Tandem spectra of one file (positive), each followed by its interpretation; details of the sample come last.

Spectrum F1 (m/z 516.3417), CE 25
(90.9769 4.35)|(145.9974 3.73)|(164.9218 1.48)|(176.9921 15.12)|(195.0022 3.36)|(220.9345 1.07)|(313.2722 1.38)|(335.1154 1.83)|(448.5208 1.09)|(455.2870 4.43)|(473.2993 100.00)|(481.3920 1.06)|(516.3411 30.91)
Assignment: Probably LPE O-20:1, C25H52NO6P, as [M+Na]+. (p = 0.74). RT 4.9 min.
Peaks: m/z 516.3411 precursor | m/z 473.2993 C23H47NaO6P+ | m/z 176.9921 C3H7NaO5P+

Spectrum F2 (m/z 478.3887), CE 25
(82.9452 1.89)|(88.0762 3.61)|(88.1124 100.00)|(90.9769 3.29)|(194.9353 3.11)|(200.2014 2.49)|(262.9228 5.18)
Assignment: Ion formula probably C29H52NO4+. (p = 0.88). RT 4.7 min.
Peaks: m/z 88.1124 C5H14N+

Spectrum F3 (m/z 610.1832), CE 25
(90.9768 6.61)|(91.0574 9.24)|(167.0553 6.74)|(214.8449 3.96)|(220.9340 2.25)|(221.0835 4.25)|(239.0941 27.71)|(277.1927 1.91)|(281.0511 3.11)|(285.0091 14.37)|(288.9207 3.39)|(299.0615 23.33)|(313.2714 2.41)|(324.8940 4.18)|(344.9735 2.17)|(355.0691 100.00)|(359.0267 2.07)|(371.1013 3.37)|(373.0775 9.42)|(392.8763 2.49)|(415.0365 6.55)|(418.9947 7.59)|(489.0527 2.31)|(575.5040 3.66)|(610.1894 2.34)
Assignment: Reads as siloxane background ion. (p = 0.95). RT 5.0 min.

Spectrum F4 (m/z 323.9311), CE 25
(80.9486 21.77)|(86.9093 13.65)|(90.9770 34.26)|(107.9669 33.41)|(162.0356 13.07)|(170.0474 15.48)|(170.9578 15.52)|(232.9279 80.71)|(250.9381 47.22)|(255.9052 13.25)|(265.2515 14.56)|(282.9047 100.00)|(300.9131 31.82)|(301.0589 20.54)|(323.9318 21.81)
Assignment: Reads as inorganic or metal-containing ion. (p = 0.80). RT 4.9 min.

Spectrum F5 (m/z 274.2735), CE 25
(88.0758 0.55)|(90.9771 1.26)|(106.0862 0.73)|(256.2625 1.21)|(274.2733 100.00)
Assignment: Composition C16H36NO2+; not identified further. A better scan would help confirm this. RT 5.0 min.

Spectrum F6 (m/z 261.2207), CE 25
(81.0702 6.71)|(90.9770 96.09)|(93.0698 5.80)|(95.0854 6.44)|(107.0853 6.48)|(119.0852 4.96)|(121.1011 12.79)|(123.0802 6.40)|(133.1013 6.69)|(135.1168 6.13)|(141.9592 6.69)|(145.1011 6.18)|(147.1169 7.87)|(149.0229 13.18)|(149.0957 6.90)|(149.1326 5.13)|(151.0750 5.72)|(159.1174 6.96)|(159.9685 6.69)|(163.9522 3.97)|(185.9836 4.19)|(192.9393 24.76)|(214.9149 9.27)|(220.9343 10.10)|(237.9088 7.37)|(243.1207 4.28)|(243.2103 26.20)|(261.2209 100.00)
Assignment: Ion formula probably C18H29O+. This spectrum alone may not be enough to confirm it. RT 4.9 min.

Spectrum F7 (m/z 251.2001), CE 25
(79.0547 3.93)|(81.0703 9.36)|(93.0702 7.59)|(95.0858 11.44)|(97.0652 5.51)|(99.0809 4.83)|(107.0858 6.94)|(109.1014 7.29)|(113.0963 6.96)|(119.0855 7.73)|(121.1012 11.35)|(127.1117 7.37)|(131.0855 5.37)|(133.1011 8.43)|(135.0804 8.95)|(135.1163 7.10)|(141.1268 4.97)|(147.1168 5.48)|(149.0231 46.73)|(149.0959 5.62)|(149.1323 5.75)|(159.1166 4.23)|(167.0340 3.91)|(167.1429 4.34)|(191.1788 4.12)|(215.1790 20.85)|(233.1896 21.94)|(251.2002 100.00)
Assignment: Composition C16H27O2+; not identified further. (p = 1.00). RT 4.8 min.
Peaks: m/z 251.2002 precursor | m/z 233.1896 C16H25O+ | m/z 215.1790 C16H23+ | m/z 191.1788 C14H23+ | m/z 167.1429 C11H19O+ | m/z 149.1323 C11H17+ | m/z 149.0959 C10H13O+ | m/z 147.1168 C11H15+ | m/z 141.1268 C9H17O+ | m/z 135.1163 C10H15+ | m/z 135.0804 C9H11O+ | m/z 133.1011 C10H13+ | m/z 131.0855 C10H11+ | m/z 127.1117 C8H15O+ | m/z 121.1012 C9H13+ | m/z 119.0855 C9H11+ | m/z 113.0963 C7H13O+ | m/z 109.1014 C8H13+ | m/z 107.0858 C8H11+ | m/z 99.0809 C6H11O+ | m/z 97.0652 C6H9O+ | m/z 95.0858 C7H11+ | m/z 93.0702 C7H9+ | m/z 81.0703 C6H9+ | m/z 79.0547 C6H7+

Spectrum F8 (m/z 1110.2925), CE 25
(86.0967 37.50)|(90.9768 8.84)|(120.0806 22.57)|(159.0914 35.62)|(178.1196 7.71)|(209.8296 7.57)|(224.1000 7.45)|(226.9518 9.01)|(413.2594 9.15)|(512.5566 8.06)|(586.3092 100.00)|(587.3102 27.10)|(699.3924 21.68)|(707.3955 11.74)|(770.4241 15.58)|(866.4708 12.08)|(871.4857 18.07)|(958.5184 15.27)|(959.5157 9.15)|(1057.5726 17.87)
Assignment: Fragments with one fitting formula: 159.0914 C10H11N2+, 120.0806 C8H10N+, 86.0967 C5H12N+. Possible markers: 159.0914 (tryptophan immonium), 120.0806 (phenylalanine immonium), 86.0967 (leucine or isoleucine immonium). RT 4.7 min.

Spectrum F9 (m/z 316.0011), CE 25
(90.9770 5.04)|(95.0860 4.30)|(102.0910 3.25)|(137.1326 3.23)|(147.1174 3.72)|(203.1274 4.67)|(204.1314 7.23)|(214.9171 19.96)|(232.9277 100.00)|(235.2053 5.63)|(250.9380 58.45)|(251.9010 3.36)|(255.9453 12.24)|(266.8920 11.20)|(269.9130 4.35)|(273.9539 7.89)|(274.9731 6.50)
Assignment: Reads as inorganic or metal-containing ion. (p = 0.80). RT 4.9 min.

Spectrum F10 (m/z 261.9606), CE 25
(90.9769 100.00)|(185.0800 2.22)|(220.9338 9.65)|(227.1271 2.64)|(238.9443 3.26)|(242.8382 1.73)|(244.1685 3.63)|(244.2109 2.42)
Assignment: Reads as inorganic or metal-containing ion. (p = 0.80) The spectrum may be mixed. RT 4.9 min.

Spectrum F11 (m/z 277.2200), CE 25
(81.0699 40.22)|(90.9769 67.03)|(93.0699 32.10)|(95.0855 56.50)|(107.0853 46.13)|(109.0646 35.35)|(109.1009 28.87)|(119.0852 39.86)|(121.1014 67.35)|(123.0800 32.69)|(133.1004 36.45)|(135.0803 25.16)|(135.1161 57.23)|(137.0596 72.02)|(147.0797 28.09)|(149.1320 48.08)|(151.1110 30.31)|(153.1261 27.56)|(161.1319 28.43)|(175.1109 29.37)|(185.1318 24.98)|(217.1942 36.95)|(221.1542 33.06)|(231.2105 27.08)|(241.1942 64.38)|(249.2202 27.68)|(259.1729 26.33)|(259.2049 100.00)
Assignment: No confident match or formula. RT 4.9 min.

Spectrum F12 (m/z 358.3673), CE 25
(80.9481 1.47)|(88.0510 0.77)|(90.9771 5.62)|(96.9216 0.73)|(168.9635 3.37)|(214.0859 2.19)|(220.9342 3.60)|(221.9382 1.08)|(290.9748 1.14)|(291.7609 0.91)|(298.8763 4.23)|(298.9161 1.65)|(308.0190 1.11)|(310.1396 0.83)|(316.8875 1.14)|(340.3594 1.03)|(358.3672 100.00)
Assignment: Ion formula probably C22H48NO2+. A better scan would help confirm this. RT 4.9 min.

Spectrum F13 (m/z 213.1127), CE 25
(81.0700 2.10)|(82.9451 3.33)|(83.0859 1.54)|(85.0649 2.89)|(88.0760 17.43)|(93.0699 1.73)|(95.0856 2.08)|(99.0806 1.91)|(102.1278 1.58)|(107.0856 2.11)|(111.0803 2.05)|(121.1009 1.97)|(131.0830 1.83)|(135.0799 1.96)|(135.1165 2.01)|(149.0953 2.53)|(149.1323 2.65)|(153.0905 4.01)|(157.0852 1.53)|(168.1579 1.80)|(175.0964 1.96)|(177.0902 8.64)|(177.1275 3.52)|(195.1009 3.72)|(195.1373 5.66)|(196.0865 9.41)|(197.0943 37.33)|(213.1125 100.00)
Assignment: C12H13N4+; most likely C12H12N4 as [M+H]+. No structure assigned. (p = 0.84). RT 4.8 min.
Peaks: m/z 213.1125 precursor | m/z 197.0943 C12H11N3+• | m/z 196.0865 C12H10N3+ | m/z 107.0856 C8H11+ | m/z 93.0699 C7H9+ | m/z 81.0700 C6H9+
Possible structures for C12H12N4 [M+H]+ (probability): carbazole-3,6,9-triamine, Nc1ccc2c(c1)c1cc(N)ccc1n2N: 0.13 | carbazole-2,7,9-triamine, Nc1ccc2c3ccc(N)cc3n(N)c2c1: 0.10 | 5,10-dihydrophenazine-2,8-diamine, Nc1ccc2c(c1)Nc1cc(N)ccc1N2: 0.05 | biphenylene-2,3,6,7-tetramine, Nc1cc2c(cc1N)-c1cc(N)c(N)cc1-2: 0.05 | not listed: 0.67

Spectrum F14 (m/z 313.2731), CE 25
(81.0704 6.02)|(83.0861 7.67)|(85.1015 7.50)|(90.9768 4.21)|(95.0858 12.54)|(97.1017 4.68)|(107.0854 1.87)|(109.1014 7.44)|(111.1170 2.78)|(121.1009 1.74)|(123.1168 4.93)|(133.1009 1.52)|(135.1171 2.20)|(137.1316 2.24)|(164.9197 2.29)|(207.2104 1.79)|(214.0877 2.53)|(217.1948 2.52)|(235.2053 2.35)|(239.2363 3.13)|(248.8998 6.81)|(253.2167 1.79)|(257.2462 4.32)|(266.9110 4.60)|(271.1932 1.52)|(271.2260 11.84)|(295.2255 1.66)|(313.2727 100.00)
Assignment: A weak lead: MG 16:0, C19H38O4, [M+H-H2O]+. (p = 0.69). RT 4.9 min.
Peaks: m/z 313.2727 precursor | m/z 253.2167 C16H29O2+ | m/z 239.2363 C16H31O+ | m/z 235.2053 C16H27O+ | m/z 217.1948 C16H25+ | m/z 207.2104 C15H27+ | m/z 137.1316 C10H17+ | m/z 135.1171 C10H15+ | m/z 133.1009 C10H13+ | m/z 123.1168 C9H15+ | m/z 121.1009 C9H13+ | m/z 111.1170 C8H15+ | m/z 109.1014 C8H13+ | m/z 107.0854 C8H11+ | m/z 97.1017 C7H13+ | m/z 95.0858 C7H11+ | m/z 85.1015 C6H13+ | m/z 83.0861 C6H11+ | m/z 81.0704 C6H9+

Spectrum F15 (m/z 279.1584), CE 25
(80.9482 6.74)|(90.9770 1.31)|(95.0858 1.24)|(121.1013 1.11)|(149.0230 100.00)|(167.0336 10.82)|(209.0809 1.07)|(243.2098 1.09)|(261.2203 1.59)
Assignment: C16H23O4+; most likely C16H22O4 as [M+H]+. No structure assigned. Class: Benzene and substituted derivatives. (p = 0.99). RT 4.7 min.
Peaks: m/z 167.0336 C8H7O4+ | m/z 149.0230 C8H5O3+
Possible structures for C16H22O4 [M+H]+ (probability): Dibutyl phthalate, CCCCOC(=O)c1ccccc1C(=O)OCCCC: 0.30 | Diisobutyl phthalate, CC(C)COC(=O)c1ccccc1C(=O)OCC(C)C: 0.17 | not listed: 0.53

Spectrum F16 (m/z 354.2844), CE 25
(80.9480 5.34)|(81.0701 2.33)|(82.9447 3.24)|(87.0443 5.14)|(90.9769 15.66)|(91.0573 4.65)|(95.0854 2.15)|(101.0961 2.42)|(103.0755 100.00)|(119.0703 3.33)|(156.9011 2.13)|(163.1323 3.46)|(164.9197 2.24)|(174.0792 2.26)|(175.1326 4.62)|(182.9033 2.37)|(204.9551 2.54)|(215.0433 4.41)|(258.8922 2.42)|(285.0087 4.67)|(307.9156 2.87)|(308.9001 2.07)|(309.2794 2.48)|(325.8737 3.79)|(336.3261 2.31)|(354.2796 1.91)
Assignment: Ion formula probably C17H40NO6+. (p = 0.67). RT 4.9 min.
Peaks: m/z 175.1326 C9H19O3+ | m/z 103.0755 C5H11O2+ | m/z 87.0443 C4H7O2+
Possible structures for C17H36O6 [M+NH4]+ (probability): CCCCOCCOCCOCOCCOCCOCCCC: 0.33 | not listed: 0.67

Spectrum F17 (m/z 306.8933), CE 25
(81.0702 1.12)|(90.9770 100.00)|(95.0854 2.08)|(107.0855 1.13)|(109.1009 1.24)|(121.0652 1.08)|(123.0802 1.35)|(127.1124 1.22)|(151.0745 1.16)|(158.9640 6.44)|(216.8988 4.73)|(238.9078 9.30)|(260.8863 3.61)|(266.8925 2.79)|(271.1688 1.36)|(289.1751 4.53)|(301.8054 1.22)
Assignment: Reads as inorganic or metal-containing ion. (p = 0.80). RT 4.7 min.

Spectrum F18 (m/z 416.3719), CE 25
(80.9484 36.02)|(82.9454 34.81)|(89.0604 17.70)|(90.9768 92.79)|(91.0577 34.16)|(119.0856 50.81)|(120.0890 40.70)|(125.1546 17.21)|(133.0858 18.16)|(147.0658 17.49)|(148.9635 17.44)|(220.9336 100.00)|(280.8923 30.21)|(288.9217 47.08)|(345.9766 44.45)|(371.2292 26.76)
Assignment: Fragments with one fitting formula: 133.0858 C6H13O3+, 119.0856 C9H11+. Possible markers: 133.0858 (polyethylene glycol unit). RT 4.9 min.

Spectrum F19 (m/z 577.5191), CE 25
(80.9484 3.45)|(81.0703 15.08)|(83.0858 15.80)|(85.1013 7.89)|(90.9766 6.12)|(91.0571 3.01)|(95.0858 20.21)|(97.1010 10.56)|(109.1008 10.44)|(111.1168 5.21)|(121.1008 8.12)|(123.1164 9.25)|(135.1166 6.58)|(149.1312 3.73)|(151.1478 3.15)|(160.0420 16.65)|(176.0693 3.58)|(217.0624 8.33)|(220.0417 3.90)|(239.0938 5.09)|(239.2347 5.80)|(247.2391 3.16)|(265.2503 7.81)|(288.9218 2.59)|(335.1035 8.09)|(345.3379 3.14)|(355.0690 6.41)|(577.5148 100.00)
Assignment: Fragments with one fitting formula: 151.1478 C11H19+, 135.1166 C10H15+, 121.1008 C9H13+, 111.1168 C8H15+, 109.1008 C8H13+, 97.1010 C7H13+, 95.0858 C7H11+, 85.1013 C6H13+, 83.0858 C6H11+, 81.0703 C6H9+. RT 4.9 min.

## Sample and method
Source: Homo sapiens
Mass spectrometer: ABI Sciex 6600 TripleTOF
Sample: material: Cultured cells; genotype: wild type; strain: PLC/PRF/5 (PLC) hepatocellular carcinoma cell line; chromatography: HILIC; ACQUITY UPLC BEH Amide (100 x 2.1mm,1.7um)
Title: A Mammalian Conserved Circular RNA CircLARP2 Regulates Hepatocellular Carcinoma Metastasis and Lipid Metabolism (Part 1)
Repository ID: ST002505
